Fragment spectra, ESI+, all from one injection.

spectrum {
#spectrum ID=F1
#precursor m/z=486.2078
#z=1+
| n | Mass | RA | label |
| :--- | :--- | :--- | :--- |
| 1 | 486.2065 | 17 | precursor |
| 2 | 468.1955 | 40 | C21H30N3O9+ (loss of H2O) |
| 3 | 453.1733 | 6 |  |
| 4 | 450.1850 | 7 | C21H28N3O8+ (loss of 2 H2O) |
| 5 | 386.1901 | 6 | C17H28N3O7+ |
| 6 | 259.1284 | 6 | C11H19N2O5+ |
| 7 | 241.1174 | 16 | C11H17N2O4+ |
| 8 | 223.1068 | 100 | C11H15N2O3+ |
| 9 | 221.0921 | 5 | C11H13N2O3+ |
}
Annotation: Tentative composition C21H32N3O10+. RT = 60 s

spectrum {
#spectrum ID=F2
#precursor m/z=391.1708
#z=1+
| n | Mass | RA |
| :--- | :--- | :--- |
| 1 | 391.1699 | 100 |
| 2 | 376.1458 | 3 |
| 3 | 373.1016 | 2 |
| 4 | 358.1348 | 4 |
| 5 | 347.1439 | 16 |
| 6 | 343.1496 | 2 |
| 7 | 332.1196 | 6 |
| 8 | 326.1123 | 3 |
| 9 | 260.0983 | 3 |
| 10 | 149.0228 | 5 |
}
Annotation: Tentative formulas, best first: C16H27N2O9+ (67% of fragment height). RT = 65 s

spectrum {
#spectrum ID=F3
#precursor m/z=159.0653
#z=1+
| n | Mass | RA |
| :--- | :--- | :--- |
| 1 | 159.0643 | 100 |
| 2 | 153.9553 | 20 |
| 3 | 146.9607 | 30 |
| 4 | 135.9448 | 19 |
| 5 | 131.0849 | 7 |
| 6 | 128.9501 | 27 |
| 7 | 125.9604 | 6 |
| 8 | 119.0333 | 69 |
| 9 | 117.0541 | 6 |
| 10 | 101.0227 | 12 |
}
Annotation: Tentative composition C7H11O4+. The call may need more than this one scan. RT = 74 s

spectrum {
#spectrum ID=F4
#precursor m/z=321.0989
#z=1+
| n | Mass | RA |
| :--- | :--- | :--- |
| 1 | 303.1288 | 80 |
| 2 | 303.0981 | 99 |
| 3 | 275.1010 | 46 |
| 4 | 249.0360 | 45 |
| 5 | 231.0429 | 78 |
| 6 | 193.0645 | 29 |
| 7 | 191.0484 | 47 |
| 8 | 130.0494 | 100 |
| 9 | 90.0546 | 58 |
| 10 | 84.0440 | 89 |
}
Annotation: Small ions: 130.0494 C5H8NO3+, 90.0546 C3H8NO2+, 84.0440 C4H6NO+. Often a marker: 84.0440 (glutamate or glutamine fragment); isomers are possible. RT = 106 s

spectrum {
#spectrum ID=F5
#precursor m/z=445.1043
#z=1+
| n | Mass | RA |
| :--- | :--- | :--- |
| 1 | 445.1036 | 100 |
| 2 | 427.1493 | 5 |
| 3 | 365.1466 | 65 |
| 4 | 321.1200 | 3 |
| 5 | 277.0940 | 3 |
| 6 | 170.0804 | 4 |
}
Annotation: Mass differences fit SO3 to 365.1466. Small ions: 170.0804 C8H12NO3+. RT = 159 s

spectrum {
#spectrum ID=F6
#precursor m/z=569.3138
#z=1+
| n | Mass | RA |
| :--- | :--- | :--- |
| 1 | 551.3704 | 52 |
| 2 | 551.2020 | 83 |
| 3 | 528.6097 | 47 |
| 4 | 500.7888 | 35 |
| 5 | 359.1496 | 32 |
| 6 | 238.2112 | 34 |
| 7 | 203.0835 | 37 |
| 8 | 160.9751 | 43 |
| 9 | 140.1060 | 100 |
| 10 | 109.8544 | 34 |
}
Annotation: The ion is C24H50NaO13+. This ion alone may not settle the call. RT = 225 s

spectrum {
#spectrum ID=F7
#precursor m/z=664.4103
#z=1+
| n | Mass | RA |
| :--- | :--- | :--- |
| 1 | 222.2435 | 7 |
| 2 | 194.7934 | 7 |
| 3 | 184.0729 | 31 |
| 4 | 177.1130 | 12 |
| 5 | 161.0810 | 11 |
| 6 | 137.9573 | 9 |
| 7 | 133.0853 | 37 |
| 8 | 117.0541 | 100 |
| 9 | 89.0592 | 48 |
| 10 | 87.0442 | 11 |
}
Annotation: Small ions: 133.0853 C6H13O3+, 117.0541 C5H9O3+, 89.0592 C4H9O2+. Often a marker: 133.0853 (polyethylene glycol unit), 89.0592 (polyethylene glycol unit); isomers are possible. RT = 287 s

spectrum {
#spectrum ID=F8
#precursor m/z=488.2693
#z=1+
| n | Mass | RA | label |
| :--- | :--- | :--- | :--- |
| 1 | 470.1787 | 8 |  |
| 2 | 410.1598 | 4 |  |
| 3 | 161.0801 | 11 | C7H13O4+ |
| 4 | 133.0854 | 6 | C6H13O3+ |
| 5 | 131.0696 | 10 | C6H11O3+ |
| 6 | 117.0540 | 100 | C5H9O3+ |
| 7 | 89.0592 | 8 | C4H9O2+ |
| 8 | 59.0489 | 4 | C3H7O+ |
}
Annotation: [M+NH4]+ of C20H38O12; a weak lead is COC(=O)COCCOCCOCCOCCOCCOCCOCCOCC(=O)OC or something close to it. Class: Carboxylic acids and derivatives. RT = 298 s.
Candidates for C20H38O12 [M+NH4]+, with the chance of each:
  39% COC(=O)COCCOCCOCCOCCOCCOCCOCCOCC(=O)OC
  15% O=C(O)CCOCCOCCOCCOCCOCCOCCOCCOCCC(=O)O
  46% not listed

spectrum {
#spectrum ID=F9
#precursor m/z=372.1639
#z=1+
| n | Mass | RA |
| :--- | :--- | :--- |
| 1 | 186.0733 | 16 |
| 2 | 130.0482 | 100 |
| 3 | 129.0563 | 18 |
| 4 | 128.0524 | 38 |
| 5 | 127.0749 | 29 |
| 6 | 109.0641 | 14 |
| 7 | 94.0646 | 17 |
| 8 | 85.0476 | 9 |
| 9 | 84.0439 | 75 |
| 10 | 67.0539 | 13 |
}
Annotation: Small ions: 127.0749 C7H11O2+, 109.0641 C7H9O+, 94.0646 C6H8N+, 84.0439 C4H6NO+, 67.0539 C5H7+. Often a marker: 84.0439 (glutamate or glutamine fragment); isomers are possible. RT = 318 s

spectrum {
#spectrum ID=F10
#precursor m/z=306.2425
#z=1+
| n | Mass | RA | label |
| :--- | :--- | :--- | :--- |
| 1 | 306.2416 | 100 | precursor |
| 2 | 249.1089 | 2 |  |
| 3 | 246.2205 | 3 | C17H28N+ (loss of C2H4O2) |
| 4 | 177.0877 | 2 |  |
| 5 | 170.1169 | 2 | C9H16NO2+ |
| 6 | 163.1474 | 2 | C12H19+ |
| 7 | 123.1162 | 2 | C9H15+ |
| 8 | 109.1006 | 2 | C8H13+ |
| 9 | 102.0545 | 1 | C4H8NO2+ |
| 10 | 95.0850 | 2 | C7H11+ |
}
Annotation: Tentative composition C19H32NO2+. RT = 332 s

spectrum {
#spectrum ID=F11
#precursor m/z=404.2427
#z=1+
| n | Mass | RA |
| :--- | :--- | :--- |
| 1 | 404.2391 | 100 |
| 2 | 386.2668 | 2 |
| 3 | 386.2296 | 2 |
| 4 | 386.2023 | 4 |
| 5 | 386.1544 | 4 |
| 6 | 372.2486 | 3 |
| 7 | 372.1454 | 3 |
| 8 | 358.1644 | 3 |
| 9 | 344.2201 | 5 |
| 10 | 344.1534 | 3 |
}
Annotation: Mass differences fit H2O to 386.2296, C2H4O2 to 344.2201. RT = 333 s

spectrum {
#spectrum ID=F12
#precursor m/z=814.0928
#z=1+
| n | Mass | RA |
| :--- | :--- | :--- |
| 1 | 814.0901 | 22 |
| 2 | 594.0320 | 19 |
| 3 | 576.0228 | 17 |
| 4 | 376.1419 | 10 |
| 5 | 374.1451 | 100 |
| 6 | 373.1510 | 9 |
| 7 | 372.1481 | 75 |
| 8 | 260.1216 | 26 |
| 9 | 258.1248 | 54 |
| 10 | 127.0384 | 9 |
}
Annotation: Small ions: 127.0384 C6H7O3+. RT = 369 s

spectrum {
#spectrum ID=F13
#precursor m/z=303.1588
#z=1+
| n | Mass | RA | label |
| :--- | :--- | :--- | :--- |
| 1 | 303.1590 | 100 | precursor |
| 2 | 285.1838 | 11 |  |
| 3 | 285.1483 | 68 | C18H21O3+ (loss of H2O) |
| 4 | 285.1216 | 15 |  |
| 5 | 267.1371 | 13 | C18H19O2+ (loss of 2 H2O) |
| 6 | 261.1467 | 11 | C16H21O3+ (loss of C2H2O) |
| 7 | 257.1520 | 20 | C17H21O2+ (loss of CH2O2) |
| 8 | 247.0954 | 49 | C14H15O4+ (loss of C4H8) |
| 9 | 243.1363 | 29 | C16H19O2+ (loss of C2H4O2) |
| 10 | 225.1264 | 11 | C16H17O+ (loss of C2H6O3) |
}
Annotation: The ion is C18H23O4+. This scan alone may not settle the call. RT = 403 s

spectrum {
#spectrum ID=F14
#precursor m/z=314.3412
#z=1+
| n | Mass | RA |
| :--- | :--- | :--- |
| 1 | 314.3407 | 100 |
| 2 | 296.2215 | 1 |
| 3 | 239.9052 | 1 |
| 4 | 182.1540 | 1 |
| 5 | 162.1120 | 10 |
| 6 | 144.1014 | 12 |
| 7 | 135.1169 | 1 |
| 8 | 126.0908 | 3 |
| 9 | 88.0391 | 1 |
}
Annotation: Small ions: 88.0391 C3H6NO2+. RT = 443 s

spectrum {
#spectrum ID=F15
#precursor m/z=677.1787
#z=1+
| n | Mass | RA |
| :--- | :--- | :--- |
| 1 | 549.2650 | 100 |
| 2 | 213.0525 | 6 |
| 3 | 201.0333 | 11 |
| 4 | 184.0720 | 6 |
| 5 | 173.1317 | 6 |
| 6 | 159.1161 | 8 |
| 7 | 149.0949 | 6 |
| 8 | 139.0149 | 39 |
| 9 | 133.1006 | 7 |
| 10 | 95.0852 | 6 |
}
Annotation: Small ions: 173.1317 C13H17+, 159.1161 C12H15+, 133.1006 C10H13+, 95.0852 C7H11+. RT = 464 s

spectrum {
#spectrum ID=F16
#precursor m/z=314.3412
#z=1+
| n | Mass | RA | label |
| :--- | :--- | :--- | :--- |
| 1 | 314.3403 | 100 | precursor |
| 2 | 187.2243 | 1 |  |
| 3 | 186.2208 | 15 | C12H28N+ |
| 4 | 158.1897 | 1 | C10H24N+ |
| 5 | 129.1266 | 1 | C8H17O+ |
| 6 | 111.1162 | 2 | C8H15+ |
| 7 | 69.0694 | 3 | C5H9+ |
}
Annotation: Likely formula C20H44NO ([M]+, ion C20H44NO+). RT = 490 s.
Candidates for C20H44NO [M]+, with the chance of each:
  17% decyl-(8-hydroxyoctyl)-dimethylazanium, CCCCCCCCCC[N+](C)(C)CCCCCCCCO
  83% not listed

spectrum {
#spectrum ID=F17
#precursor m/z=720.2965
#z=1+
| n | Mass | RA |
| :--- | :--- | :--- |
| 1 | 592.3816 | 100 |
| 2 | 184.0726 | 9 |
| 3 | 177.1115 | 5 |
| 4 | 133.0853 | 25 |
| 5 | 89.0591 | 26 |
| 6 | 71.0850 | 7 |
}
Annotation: Small ions: 133.0853 C6H13O3+, 89.0591 C4H9O2+, 71.0850 C5H11+. Often a marker: 133.0853 (polyethylene glycol unit), 89.0591 (polyethylene glycol unit); isomers are possible. RT = 519 s

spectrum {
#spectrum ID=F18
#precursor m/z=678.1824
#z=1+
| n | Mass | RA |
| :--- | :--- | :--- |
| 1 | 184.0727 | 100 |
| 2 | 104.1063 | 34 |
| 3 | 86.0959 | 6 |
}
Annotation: Small ions: 104.1063 C5H14NO+, 86.0959 C5H12N+. Often a marker: 104.1063 (choline); isomers are possible. Tentative formulas, best first: C34H32NO14+ (57% of fragment height); C35H36NO9S2+ (62% of fragment height). RT = 524 s

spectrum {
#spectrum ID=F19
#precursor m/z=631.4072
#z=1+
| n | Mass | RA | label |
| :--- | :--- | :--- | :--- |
| 1 | 184.0724 | 100 | C5H15NO4P+ |
| 2 | 104.1063 | 6 | C5H14NO+ |
}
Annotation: Likely formula C32H56NO8P ([M+NH4]+, ion C32H60N2O8P+). RT = 538 s

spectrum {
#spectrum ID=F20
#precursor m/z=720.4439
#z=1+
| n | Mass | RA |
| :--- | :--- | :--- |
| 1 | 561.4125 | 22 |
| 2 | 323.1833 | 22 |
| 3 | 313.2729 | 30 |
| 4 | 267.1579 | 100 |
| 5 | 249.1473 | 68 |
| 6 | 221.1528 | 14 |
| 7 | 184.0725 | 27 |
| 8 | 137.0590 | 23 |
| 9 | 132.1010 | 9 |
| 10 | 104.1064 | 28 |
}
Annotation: Tentative formulas, best first: C36H67NO11P+ (86% of fragment height); C41H63NNaO8+ (86% of fragment height). If C36H67NO11P+: fragment formulas: 561.4125 C34H57O6+, 323.1833 C18H27O5+, 313.2729 C19H37O3+, 267.1579 C15H23O4+, 249.1473 C15H21O3+, 221.1528 C14H21O2+, 184.0725 C5H15NO4P+, 137.0590 C8H9O2+, 132.1010 C6H14NO2+, 104.1064 C5H14NO+. RT = 602 s

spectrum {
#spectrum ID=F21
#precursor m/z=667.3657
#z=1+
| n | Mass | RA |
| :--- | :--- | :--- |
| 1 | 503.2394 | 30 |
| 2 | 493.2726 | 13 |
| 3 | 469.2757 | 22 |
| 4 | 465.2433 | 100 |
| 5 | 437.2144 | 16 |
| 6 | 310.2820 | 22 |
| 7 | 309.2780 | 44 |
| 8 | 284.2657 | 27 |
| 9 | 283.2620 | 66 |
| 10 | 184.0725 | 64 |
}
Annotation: Unknown. RT = 616 s

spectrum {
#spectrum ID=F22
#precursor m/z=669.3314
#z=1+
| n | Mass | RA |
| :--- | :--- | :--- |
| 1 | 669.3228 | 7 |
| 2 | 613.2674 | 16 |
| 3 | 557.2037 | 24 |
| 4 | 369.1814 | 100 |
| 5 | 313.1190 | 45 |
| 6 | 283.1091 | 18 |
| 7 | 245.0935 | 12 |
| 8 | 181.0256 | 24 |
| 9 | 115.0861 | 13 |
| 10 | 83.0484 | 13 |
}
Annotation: Mass differences fit C4H8 to 613.2674. Small ions: 115.0861 C5H11N2O+, 83.0484 C5H7O+. RT = 630 s

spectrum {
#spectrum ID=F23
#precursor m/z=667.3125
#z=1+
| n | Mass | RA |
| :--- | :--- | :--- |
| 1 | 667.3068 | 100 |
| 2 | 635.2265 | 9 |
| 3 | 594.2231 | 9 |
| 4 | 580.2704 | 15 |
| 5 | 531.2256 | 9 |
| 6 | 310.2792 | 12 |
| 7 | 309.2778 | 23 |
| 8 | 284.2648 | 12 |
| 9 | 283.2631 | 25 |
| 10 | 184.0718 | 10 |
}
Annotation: No annotation. RT = 639 s

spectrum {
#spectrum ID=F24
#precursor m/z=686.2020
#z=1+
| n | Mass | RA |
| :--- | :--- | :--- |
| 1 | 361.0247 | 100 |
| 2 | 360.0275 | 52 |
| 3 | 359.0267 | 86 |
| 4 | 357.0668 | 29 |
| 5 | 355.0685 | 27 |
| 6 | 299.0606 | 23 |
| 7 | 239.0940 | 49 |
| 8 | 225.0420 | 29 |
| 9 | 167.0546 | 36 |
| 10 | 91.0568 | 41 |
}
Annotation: Not annotated. RT = 718 s

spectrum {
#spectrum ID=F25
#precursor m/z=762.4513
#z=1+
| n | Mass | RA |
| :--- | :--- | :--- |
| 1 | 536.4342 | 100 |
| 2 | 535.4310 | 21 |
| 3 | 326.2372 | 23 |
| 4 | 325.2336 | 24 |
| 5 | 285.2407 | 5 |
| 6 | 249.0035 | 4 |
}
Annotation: Tentative composition C37H70NaO12S+. The selected precursor is its M+1 isotope peak. RT = 720 s

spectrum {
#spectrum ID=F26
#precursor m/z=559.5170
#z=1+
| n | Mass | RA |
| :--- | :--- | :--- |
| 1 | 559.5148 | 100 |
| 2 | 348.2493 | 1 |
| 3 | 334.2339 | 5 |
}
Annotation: The ion is C34H68N2NaO2+. This ion alone may not settle the call. RT = 743 s

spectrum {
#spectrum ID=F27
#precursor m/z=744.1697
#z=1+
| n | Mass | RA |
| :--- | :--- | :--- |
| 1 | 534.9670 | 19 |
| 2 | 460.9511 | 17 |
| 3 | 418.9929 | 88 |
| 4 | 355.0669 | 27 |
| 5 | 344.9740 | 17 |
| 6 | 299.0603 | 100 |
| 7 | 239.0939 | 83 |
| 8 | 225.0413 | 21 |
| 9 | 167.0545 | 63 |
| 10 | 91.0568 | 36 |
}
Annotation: Likely siloxane background ion. RT = 764 s

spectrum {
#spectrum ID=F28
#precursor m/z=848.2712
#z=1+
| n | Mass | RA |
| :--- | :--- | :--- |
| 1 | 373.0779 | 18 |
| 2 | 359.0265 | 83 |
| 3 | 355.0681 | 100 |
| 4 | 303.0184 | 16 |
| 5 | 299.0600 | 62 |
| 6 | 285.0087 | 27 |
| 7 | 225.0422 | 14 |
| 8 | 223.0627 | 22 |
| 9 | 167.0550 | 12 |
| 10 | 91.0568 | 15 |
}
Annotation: Likely siloxane background ion. RT = 774 s

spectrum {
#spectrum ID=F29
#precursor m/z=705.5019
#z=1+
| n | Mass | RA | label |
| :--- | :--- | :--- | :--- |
| 1 | 705.4937 | 51 | precursor |
| 2 | 637.4235 | 21 |  |
| 3 | 579.3580 | 72 | C36H52O4P+ |
| 4 | 453.2173 | 100 | C27H34O4P+ |
| 5 | 413.3224 | 12 |  |
| 6 | 385.2901 | 16 |  |
| 7 | 369.2971 | 11 |  |
| 8 | 341.2645 | 12 |  |
| 9 | 327.0766 | 57 | C18H16O4P+ |
| 10 | 71.0851 | 12 | C5H11+ |
}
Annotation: Tentative composition C45H70O4P+. This scan alone may not settle the call. RT = 806 s.
Candidates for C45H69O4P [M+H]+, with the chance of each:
  5% tris(4-nonylphenyl) phosphate, CCCCCCCCCc1ccc(OP(=O)(Oc2ccc(CCCCCCCCC)cc2)Oc2ccc(CCCCCCCCC)cc2)cc1
  5% tris(2-nonylphenyl) phosphate, CCCCCCCCCc1ccccc1OP(=O)(Oc1ccccc1CCCCCCCCC)Oc1ccccc1CCCCCCCCC
  90% not listed

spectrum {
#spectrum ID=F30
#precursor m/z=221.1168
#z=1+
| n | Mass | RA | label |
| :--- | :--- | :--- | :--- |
| 1 | 221.1153 | 100 | precursor |
| 2 | 203.1057 | 14 | C13H15O2+ (loss of H2O) |
| 3 | 203.0708 | 3 |  |
| 4 | 193.1208 | 5 | C12H17O2+ (loss of CO) |
| 5 | 179.1058 | 31 | C11H15O2+ (loss of C2H2O) |
| 6 | 175.1115 | 5 | C12H15O+ (loss of CH2O2) |
| 7 | 165.0539 | 42 | C9H9O3+ (loss of C4H8) |
| 8 | 161.0957 | 6 | C11H13O+ (loss of C2H4O2) |
| 9 | 137.0602 | 3 |  |
| 10 | 120.9805 | 6 |  |
}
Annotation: Likely formula C13H16O3 ([M+H]+, ion C13H17O3+). RT = 850 s

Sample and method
Source given for the study: environmental samples
Mass spectrometer: LTQ Orbitrap Elite
Material: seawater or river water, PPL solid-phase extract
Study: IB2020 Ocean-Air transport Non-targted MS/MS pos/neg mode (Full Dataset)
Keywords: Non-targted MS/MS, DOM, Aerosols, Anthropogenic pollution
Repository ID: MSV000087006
